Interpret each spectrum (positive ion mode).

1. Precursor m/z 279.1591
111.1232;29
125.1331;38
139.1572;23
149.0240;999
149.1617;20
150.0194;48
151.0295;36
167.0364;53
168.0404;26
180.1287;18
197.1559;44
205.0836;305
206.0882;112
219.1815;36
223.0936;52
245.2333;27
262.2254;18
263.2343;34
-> [M+H]+ of C16H22O4; a weak lead is Dibutyl phthalate, CCCCOC(=O)c1ccccc1C(=O)OCCCC or something close to it. Class: Benzene and substituted derivatives. A better scan would help confirm this. (p = 0.61). RT = 377 s.
Annotated peaks: 149.0240: C8H5O3+
Candidates for C16H22O4 [M+H]+, with the chance of each: Dibutyl phthalate, CCCCOC(=O)c1ccccc1C(=O)OCCCC, p=0.42; Butyl isobutyl phthalate, CCCCOC(=O)c1ccccc1C(=O)OCC(C)C, p=0.15; Octyl hydrogen phthalate, CCCCCCCCOC(=O)c1ccccc1C(=O)O, p=0.03; other, p=0.40

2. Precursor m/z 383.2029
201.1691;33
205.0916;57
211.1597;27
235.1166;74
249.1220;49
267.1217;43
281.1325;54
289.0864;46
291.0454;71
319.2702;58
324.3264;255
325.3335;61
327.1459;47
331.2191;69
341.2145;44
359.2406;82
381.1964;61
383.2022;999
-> Ion formula probably C18H32NaO7+. RT = 377 s

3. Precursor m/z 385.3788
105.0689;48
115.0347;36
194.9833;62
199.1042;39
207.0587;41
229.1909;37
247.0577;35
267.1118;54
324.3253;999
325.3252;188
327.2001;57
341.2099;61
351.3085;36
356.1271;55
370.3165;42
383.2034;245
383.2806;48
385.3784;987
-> [M+H]+ of C23H48N2O2; a weak lead is N,N-dimethyl-3-(octadecanoylamino)propan-1-amine oxide, CCCCCCCCCCCCCCCCCC(=O)NCCC[N+](C)(C)[O-] or something close to it. Class: Fatty Acyls. A better scan would help confirm this. (p = 0.53). RT = 378 s.
Annotated peaks: 105.0689: C8H9+; 324.3253: C21H42NO+; 385.3784: precursor
Candidates for C23H48N2O2 [M+H]+, with the chance of each: N,N-dimethyl-3-(octadecanoylamino)propan-1-amine oxide, CCCCCCCCCCCCCCCCCC(=O)NCCC[N+](C)(C)[O-], p=0.53; CC(C)CCCCCCCCCCCCCCC(=O)NCCC[N+](C)(C)[O-], p=0.05; other, p=0.42

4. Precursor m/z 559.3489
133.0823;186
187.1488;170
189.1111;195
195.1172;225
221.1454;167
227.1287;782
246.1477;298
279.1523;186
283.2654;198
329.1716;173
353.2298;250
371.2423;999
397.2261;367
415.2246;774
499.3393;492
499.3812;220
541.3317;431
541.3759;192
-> Ion formula probably C29H51O10+. A better scan would help confirm this. Much of the strong signal is not assigned to this ion. RT = 381 s

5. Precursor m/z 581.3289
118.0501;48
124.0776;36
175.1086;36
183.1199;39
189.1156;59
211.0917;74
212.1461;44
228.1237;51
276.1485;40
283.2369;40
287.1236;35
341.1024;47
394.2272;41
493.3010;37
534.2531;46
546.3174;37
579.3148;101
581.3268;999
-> Ion formula probably C29H50NaO10+. Another ion of the same compound would help confirm this. RT = 381 s

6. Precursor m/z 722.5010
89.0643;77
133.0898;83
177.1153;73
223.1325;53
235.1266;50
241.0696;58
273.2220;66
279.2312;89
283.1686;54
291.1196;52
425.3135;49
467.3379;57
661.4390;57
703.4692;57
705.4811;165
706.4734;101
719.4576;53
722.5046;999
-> Ion formula C37H72NO12+; adduct and structure open. A better scan would help confirm this. (p = 0.93). RT = 382 s.
Annotated peaks: 177.1153: C11H15NO+•; 223.1325: C13H19O3+; 241.0696: C11H13O6+; 273.2220: C19H29O+; 279.2312: C18H31O2+; 283.1686: C19H23O2+; 661.4390: C34H63NO11+•; 705.4811: C37H69O12+; 706.4734: C36H68NO12+; 722.5046: precursor

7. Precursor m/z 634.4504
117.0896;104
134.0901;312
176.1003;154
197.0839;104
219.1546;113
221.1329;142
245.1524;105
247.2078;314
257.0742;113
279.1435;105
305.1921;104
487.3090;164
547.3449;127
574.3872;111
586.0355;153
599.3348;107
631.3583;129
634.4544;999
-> Ion formula C33H64NO10+; adduct and structure open. A better scan would help confirm this. RT = 382 s

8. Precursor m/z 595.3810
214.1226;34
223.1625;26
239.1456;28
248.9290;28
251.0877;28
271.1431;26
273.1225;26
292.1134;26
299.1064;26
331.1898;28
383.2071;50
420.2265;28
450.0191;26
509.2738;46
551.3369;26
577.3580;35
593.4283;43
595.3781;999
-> Ion formula probably C31H56NaO9+. Another ion of the same compound would help confirm this. RT = 383 s

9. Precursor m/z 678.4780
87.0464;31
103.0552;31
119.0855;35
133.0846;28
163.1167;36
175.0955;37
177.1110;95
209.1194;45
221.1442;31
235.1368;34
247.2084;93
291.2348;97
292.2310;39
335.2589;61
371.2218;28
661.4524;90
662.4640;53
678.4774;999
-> Ion formula probably C35H68NO11+. RT = 384 s

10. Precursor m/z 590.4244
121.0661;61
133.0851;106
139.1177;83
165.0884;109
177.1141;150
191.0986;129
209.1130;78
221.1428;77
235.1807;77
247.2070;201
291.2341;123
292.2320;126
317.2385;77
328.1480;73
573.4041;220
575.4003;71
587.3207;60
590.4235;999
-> Ion formula probably C31H60NO9+. RT = 384 s

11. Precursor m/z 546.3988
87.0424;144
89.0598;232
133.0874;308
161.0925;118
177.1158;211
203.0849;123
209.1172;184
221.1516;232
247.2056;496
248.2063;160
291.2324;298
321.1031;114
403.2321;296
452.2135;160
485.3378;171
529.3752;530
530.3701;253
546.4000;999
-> Ion formula probably C29H56NO8+. Class: Phenol ethers. (p = 0.71). RT = 384 s.
Annotated peaks: 177.1158: C11H15NO+•; 203.0849: C16H11+; 209.1172: C12H17O3+; 247.2056: C17H27O+; 291.2324: C19H31O2+; 403.2321: C20H35O8+; 485.3378: C26H47NO7+•; 529.3752: C29H53O8+; 530.3701: C28H52NO8+; 546.4000: precursor

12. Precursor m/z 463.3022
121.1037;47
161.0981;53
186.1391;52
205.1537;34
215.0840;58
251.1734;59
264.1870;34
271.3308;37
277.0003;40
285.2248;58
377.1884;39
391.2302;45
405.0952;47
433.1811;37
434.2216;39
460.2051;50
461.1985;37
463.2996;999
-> Ion formula probably C25H44NaO6+. Another ion of the same compound would help confirm this. RT = 384 s

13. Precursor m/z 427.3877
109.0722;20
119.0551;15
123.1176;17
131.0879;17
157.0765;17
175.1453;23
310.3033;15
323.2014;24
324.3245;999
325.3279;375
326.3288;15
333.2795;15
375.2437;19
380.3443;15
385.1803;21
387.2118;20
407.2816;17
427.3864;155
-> [M+H]+ of C25H50N2O3; a weak lead is carboxymethyl-dimethyl-[3-(octadecanoylamino)propyl]azanium, CCCCCCCCCCCCCCCCCC(=O)NCCC[N+](C)(C)CC(=O)[O-] or something close to it. A better scan would help confirm this. (p = 0.55). RT = 385 s.
Annotated peaks: 324.3245: C21H42NO+; 427.3864: precursor
Candidates for C25H50N2O3 [M+H]+, with the chance of each: carboxymethyl-dimethyl-[3-(octadecanoylamino)propyl]azanium, CCCCCCCCCCCCCCCCCC(=O)NCCC[N+](C)(C)CC(=O)[O-], p=0.55; CC(C)CCCCCCCCCCCCCCC(=O)NCCC[N+](C)(C)CC(=O)[O-], p=0.04; other, p=0.41

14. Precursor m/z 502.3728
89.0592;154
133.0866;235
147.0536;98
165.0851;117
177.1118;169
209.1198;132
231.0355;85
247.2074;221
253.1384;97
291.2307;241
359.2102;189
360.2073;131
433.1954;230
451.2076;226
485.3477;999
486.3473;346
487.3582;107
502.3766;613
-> Ion formula probably C27H52NO7+. (p = 0.82). RT = 386 s.
Annotated peaks: 209.1198: C15H15N+•; 247.2074: C17H27O+; 485.3477: C27H49O7+; 502.3766: precursor
Candidates for C27H48O7 [M+NH4]+, with the chance of each: CCCCCCCCCc1ccc(OCCOCCOCCOCCOCCOCCO)cc1, p=0.38; CCCCCCCCCc1ccccc1OCCOCCOCCOCCOCCOCCO, p=0.24; other, p=0.38

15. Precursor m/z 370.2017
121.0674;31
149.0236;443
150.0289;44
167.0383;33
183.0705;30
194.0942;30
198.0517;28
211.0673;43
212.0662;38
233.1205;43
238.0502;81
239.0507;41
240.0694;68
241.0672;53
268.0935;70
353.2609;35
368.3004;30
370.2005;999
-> Ion formula probably C22H28NO4+. (p = 0.83). RT = 390 s.
Annotated peaks: 149.0236: C8H5O3+; 370.2005: precursor

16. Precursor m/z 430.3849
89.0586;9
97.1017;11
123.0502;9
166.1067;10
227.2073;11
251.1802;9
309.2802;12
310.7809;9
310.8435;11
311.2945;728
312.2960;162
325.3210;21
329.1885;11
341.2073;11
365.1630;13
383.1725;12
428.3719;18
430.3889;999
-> [M]+ of C25H52NO4; a weak lead is bis(2-hydroxyethyl)-methyl-(2-octadecanoyloxyethyl)azanium, CCCCCCCCCCCCCCCCCC(=O)OCC[N+](C)(CCO)CCO or something close to it. (p = 0.60). RT = 391 s.
Annotated peaks: 311.2945: C20H39O2+; 430.3889: precursor
Candidates, with the chance of each: bis(2-hydroxyethyl)-methyl-(2-octadecanoyloxyethyl)azanium, CCCCCCCCCCCCCCCCCC(=O)OCC[N+](C)(CCO)CCO as [M]+, p=0.60; 2-(2-prop-2-enoxyethoxy)ethyl octadecanoate, C=CCOCCOCCOC(=O)CCCCCCCCCCCCCCCCC as [M+NH4]+, p=0.04; 2-[2-[2-(methylamino)ethoxy]ethoxy]ethyl octadecanoate, CCCCCCCCCCCCCCCCCC(=O)OCCOCCOCCNC as [M+H]+, p=0.03; other, p=0.33

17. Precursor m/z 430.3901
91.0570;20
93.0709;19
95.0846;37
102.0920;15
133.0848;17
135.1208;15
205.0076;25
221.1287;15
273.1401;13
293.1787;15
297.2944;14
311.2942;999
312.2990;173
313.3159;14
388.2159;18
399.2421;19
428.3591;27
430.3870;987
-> [M]+ of C25H52NO4; a weak lead is bis(2-hydroxyethyl)-methyl-(2-octadecanoyloxyethyl)azanium, CCCCCCCCCCCCCCCCCC(=O)OCC[N+](C)(CCO)CCO or something close to it. (p = 0.60). RT = 391 s.
Annotated peaks: 311.2942: C20H39O2+; 430.3870: precursor
Candidates, with the chance of each: bis(2-hydroxyethyl)-methyl-(2-octadecanoyloxyethyl)azanium, CCCCCCCCCCCCCCCCCC(=O)OCC[N+](C)(CCO)CCO as [M]+, p=0.60; 2-(2-prop-2-enoxyethoxy)ethyl octadecanoate, C=CCOCCOCCOC(=O)CCCCCCCCCCCCCCCCC as [M+NH4]+, p=0.04; 2-[2-[2-(methylamino)ethoxy]ethoxy]ethyl octadecanoate, CCCCCCCCCCCCCCCCCC(=O)OCCOCCOCCNC as [M+H]+, p=0.03; other, p=0.33

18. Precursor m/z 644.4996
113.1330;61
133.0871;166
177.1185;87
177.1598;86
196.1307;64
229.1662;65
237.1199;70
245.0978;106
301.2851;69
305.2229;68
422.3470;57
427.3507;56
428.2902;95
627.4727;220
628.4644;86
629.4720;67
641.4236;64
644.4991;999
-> Mass differences fit NH3 to 627.4727. By mass alone: 113.1330 C8H17+. RT = 393 s

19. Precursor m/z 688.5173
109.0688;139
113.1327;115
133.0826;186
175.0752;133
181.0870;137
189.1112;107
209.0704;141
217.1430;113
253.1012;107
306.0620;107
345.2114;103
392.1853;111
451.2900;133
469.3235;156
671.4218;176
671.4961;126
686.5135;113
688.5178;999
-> Ion formula probably C34H74NO12+. A better scan would help confirm this. RT = 393 s

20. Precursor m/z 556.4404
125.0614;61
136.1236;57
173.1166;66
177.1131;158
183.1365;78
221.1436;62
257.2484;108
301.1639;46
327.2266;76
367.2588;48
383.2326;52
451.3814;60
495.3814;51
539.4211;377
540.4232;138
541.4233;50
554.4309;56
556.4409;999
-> Ion formula probably C28H62NO9+. A better scan would help confirm this. RT = 395 s

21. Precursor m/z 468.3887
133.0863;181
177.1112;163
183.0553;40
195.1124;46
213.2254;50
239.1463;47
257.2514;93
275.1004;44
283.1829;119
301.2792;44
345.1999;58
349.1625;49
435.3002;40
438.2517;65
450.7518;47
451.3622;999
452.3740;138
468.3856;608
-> C24H54NO7+; most likely C24H50O7 as [M+NH4]+. No structure assigned. (p = 0.75). RT = 396 s.
Annotated peaks: 451.3622: C24H51O7+
Candidates for C24H50O7 [M+NH4]+, with the chance of each: Hexaethylene glycol monododecyl ether, CCCCCCCCCCCCOCCOCCOCCOCCOCCOCCO, p=0.38; other, p=0.62

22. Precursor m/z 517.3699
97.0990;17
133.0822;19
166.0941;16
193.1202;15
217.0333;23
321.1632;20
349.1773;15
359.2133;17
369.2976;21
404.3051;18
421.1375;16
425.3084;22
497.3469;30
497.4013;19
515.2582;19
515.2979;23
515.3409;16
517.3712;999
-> Ion formula probably C26H54NaO8+. Another ion of the same compound would help confirm this. RT = 396 s

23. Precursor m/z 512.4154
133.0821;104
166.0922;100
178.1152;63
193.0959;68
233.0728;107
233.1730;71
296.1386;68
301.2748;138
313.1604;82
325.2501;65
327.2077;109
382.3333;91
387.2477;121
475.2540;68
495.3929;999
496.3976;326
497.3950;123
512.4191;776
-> Ion formula C26H58NO8+; adduct and structure open. A better scan would help confirm this. RT = 396 s

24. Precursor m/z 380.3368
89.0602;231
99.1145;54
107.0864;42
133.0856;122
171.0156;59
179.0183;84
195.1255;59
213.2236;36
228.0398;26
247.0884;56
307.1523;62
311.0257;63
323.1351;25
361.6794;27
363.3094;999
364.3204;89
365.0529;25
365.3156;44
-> [M+NH4]+ of C20H42O5; probably 3,6,9,12-Tetraoxatetracosan-1-ol, CCCCCCCCCCCCOCCOCCOCCOCCO or a near isomer. (p = 0.81). RT = 397 s.
Annotated peaks: 107.0864: C8H11+; 363.3094: C20H43O5+
Candidates for C20H42O5 [M+NH4]+, with the chance of each: 3,6,9,12-Tetraoxatetracosan-1-ol, CCCCCCCCCCCCOCCOCCOCCOCCO, p=0.81; other, p=0.19

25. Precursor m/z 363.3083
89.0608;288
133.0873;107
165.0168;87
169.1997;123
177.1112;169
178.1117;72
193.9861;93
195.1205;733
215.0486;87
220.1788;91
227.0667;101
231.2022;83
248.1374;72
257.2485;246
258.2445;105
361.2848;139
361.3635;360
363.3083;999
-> Ion formula probably C20H43O5+. RT = 398 s

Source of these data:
Source: Homo sapiens
MS platform: maXis
Study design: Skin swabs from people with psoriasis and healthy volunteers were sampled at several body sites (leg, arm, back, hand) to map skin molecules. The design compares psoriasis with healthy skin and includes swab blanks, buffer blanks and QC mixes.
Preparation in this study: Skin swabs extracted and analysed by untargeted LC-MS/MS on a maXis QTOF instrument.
Clinical group: healthy
Material: skin swab
Study: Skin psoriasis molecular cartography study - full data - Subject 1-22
Tags: Skin, Psoriasis
MassIVE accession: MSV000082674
